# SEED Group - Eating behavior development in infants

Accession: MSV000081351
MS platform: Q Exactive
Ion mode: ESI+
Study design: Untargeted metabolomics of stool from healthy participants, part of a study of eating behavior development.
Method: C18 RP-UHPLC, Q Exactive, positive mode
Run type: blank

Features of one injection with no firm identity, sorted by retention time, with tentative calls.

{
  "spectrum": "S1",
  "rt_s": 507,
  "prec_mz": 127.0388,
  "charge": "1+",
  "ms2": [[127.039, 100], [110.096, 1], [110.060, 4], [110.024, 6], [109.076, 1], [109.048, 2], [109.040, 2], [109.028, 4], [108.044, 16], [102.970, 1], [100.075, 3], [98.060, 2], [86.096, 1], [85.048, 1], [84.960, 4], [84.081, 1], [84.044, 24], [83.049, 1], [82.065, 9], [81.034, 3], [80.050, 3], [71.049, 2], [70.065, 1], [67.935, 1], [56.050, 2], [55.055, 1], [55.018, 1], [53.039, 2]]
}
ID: The ion is C6H7O3+.

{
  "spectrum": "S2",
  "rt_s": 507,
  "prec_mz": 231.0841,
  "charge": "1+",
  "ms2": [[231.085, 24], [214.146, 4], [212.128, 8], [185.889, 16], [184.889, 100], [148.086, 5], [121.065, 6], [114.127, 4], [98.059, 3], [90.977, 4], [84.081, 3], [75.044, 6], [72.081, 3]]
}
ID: Fragments with one fitting formula: 148.086 C8H10N3+, 121.065 C8H9O+, 75.044 C3H7O2+. No confident formula. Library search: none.

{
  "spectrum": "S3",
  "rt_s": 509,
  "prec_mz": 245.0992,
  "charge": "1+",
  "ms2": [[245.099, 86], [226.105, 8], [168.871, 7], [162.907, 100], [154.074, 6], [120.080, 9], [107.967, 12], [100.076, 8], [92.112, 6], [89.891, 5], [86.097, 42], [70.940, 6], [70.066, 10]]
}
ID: Fragments with one fitting formula: 120.080 C8H10N+, 100.076 C5H10NO+, 86.097 C5H12N+. Often a marker: 86.097 (leucine or isoleucine immonium); isomers are possible. No confident formula. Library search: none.

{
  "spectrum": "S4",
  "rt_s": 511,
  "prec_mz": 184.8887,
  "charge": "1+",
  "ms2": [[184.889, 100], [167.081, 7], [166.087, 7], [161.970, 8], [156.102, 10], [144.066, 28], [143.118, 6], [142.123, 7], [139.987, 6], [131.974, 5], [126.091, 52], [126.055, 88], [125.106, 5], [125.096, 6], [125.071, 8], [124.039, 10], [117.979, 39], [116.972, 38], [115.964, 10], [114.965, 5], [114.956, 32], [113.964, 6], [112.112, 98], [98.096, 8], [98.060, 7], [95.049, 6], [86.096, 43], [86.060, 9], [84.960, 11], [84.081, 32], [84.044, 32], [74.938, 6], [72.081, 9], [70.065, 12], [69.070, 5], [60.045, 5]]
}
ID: No confident formula. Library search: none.

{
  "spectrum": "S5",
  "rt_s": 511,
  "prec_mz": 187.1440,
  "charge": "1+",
  "ms2": [[187.144, 19, "C9H19N2O2+ (precursor)"], [170.081, 4], [168.138, 14], [168.066, 3], [146.081, 12], [145.134, 47, "C7H17N2O+ (C2H2O lost)"], [145.069, 7], [144.065, 22], [142.159, 8], [142.123, 12, "C8H16NO+ (CH3NO lost)"], [140.143, 8], [131.118, 3], [129.054, 3], [128.107, 51, "C7H14NO+ (C2H5NO lost)"], [128.070, 7, "C6H10NO2+ (C3H9N lost)"], [127.058, 32], [126.055, 100], [124.039, 8], [123.964, 4], [119.975, 4], [116.951, 3], [114.091, 7, "C6H12NO+ (C3H7NO lost)"], [114.055, 7, "C5H8NO2+ (C4H11N lost)"], [101.059, 3], [98.060, 13, "C5H8NO+ (C4H11NO lost)"], [97.028, 3], [96.044, 11, "C5H6NO+ (C4H13NO lost)"], [88.022, 13], [86.096, 47, "C5H12N+ (C4H7NO2 lost)"], [86.060, 3], [85.048, 7], [84.081, 3], [84.044, 48, "C4H6NO+ (C5H13NO lost)"], [72.081, 4, "C4H10N+ (C5H9NO2 lost)"], [72.045, 3], [60.045, 7, "C2H6NO+ (C7H13NO lost)"]]
}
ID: C9H19N2O2+; most likely C9H18N2O2 as [M+H]+. No structure assigned. Confidence 0.95.
Candidates for C9H18N2O2 [M+H]+, with the chance of each: N-(5-acetamidopentyl)acetamide, CC(=O)NCCCCCNC(C)=O 0.23; something else 0.77

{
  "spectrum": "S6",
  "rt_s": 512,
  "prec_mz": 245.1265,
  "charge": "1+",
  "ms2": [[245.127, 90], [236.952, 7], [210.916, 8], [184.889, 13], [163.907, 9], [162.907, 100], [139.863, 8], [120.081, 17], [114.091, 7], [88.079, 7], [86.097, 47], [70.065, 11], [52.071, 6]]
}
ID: Fragments with one fitting formula: 120.081 C8H10N+, 86.097 C5H12N+, 70.065 C4H8N+. Often a marker: 120.081 (phenylalanine immonium), 86.097 (leucine or isoleucine immonium); isomers are possible. No confident formula. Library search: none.

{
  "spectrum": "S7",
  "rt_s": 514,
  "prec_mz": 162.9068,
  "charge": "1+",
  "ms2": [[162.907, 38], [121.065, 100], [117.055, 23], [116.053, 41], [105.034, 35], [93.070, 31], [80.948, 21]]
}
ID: No confident formula. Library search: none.

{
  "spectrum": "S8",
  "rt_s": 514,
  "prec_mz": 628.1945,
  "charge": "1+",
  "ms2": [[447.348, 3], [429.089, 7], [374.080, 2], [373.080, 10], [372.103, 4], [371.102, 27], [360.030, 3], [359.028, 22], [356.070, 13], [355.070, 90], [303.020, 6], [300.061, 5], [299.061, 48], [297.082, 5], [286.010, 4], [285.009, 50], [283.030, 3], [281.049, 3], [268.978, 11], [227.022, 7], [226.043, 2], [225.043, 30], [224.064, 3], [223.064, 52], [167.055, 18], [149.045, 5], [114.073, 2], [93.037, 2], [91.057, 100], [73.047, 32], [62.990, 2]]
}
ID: Reads as siloxane background ion. Confidence 0.95.

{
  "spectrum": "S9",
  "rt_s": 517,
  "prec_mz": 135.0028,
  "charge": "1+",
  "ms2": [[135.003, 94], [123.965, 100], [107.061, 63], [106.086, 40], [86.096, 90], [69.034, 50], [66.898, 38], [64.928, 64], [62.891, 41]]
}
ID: Reads as inorganic or metal-containing ion. This scan alone may not settle the call. Confidence 0.78.

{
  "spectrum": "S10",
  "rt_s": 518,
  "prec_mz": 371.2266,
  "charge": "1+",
  "ms2": [[327.201, 4], [184.889, 28], [177.112, 13, "C8H17O4+ (piece *CCOCCOCCOCCO)"], [133.086, 62, "C6H13O3+ (piece *CCOCCOCCO)"], [90.977, 2], [89.060, 100, "C4H9O2+ (piece *CCOCCO)"], [87.044, 3], [73.029, 11, "C3H5O2+"]]
}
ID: [M+H]+ of C16H34O9, probably Octaethylene glycol, OCCOCCOCCOCCOCCOCCOCCOCCO. Class: Organooxygen compounds. Confidence 0.89.
Candidates for C16H34O9 [M+H]+, with the chance of each: Octaethylene glycol, OCCOCCOCCOCCOCCOCCOCCOCCO 0.89; something else 0.11

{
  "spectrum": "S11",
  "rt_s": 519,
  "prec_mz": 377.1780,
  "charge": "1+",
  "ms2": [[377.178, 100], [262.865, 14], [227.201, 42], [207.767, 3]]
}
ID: Best ion formula, uncertain: C15H30NaO9+. Another ion of the same compound would help confirm this. Confidence 0.83.

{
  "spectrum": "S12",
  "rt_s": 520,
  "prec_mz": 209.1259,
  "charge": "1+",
  "ms2": [[209.126, 100, "C9H18N2NaO2+ (precursor)"], [192.101, 3], [190.086, 2], [181.097, 6], [168.101, 2], [167.154, 3], [164.107, 14], [150.128, 3], [150.091, 11, "C9H12NO+ (H6NNaO lost)"], [149.059, 7], [140.071, 4, "C7H10NO2+ (C2H8NNa lost)"], [136.112, 3, "C9H14N+ (H4NNaO2 lost)"], [121.102, 2, "C9H13+ (H5N2NaO2 lost)"], [121.065, 3, "C8H9O+ (CH9N2NaO lost)"], [113.079, 3], [112.076, 20, "C6H10NO+ (C3H8NNaO lost)"], [109.103, 2], [87.044, 2, "C4H7O2+ (C5H11N2Na lost)"], [84.959, 8], [84.081, 4, "C5H10N+ (C4H8NNaO2 lost)"], [78.969, 2], [70.065, 7, "C4H8N+ (C5H10NNaO2 lost)"]]
}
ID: C9H18N2NaO2+; most likely C9H18N2O2 as [M+Na]+. No structure assigned. Another ion of the same compound would help confirm this. Confidence 0.87.

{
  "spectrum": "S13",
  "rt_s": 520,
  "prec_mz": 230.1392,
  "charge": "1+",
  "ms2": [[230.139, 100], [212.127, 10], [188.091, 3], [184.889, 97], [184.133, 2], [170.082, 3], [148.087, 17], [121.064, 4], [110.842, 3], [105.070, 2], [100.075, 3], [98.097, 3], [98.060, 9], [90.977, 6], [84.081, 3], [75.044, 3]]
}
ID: Best ion formula, uncertain: C12H16N5+. This scan alone may not settle the call.

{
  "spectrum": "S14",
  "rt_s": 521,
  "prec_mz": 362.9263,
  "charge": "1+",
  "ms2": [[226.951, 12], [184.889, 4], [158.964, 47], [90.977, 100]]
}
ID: Likely salt cluster ion: C5H5O10Na6+. Confidence 0.94.

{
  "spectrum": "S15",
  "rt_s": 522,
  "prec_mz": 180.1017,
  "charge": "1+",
  "ms2": [[180.102, 100, "C10H14NO2+ (precursor)"], [162.091, 54, "C10H12NO+ (H2O lost)"], [140.069, 4], [138.091, 14, "C8H12NO+ (C2H2O lost)"], [136.113, 5, "C9H14N+ (CO2 lost)"], [134.096, 6, "C9H12N+ (CH2O2 lost)"], [134.060, 6, "C8H8NO+ (C2H6O lost)"], [129.979, 8], [123.080, 8, "C8H11O+ (C2H3NO lost)"], [121.065, 9, "C8H9O+ (C2H5NO lost)"], [120.081, 4, "C8H10N+ (C2H4O2 lost)"], [112.076, 22, "C6H10NO+ (C4H4O lost)"], [111.968, 27], [110.060, 14, "C6H8NO+ (C4H6O lost)"], [108.044, 5, "C6H6NO+ (C4H8O lost)"], [95.049, 17, "C6H7O+ (C4H7NO lost)"], [93.070, 4, "C7H9+ (C3H5NO2 lost)"], [84.081, 24, "C5H10N+ (C5H4O2 lost)"], [81.034, 4, "C5H5O+ (C5H9NO lost)"], [70.879, 3], [69.034, 6, "C4H5O+ (C6H9NO lost)"]]
}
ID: C10H14NO2+; most likely C10H13NO2 as [M+H]+. No structure assigned. Confidence 0.79.

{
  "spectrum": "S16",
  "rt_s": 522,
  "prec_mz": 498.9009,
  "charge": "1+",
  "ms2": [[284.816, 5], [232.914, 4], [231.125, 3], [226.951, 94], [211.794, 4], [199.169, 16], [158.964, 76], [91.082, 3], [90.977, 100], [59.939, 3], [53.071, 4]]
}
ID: Likely salt cluster ion: C7H3O10F6Na6+. Confidence 0.96.
